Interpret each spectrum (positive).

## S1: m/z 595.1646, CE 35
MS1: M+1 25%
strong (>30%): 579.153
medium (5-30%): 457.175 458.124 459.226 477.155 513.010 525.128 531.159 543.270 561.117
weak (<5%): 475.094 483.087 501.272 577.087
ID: Ion formula probably C27H31O15+. A better scan would help confirm this. Some main peaks are unassigned, so the spectrum may be mixed. Retention 37.3 min.

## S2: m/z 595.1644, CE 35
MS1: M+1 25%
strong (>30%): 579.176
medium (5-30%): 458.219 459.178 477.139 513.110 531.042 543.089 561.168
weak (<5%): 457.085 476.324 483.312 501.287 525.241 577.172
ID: Ion formula probably C27H31O15+. A better scan would help confirm this. Retention 37.4 min.

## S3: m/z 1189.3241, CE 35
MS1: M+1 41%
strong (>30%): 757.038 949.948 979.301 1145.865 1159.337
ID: Ion formula probably C54H61O30+. Some main peaks are unassigned, so the spectrum may be mixed. Retention 37.5 min.

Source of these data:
Listed for the study as a whole: Petroselinum crispum, blank sample
Mass spectrometer: LTQ-FT (Thermo Fisher Scientific)
Sample metadata: treatment: greenhouse grown; cultivar: Paramount; tissue: shoot; organism: Petroselinum crispum
Project: LC-MS analysis of parsley
Accession: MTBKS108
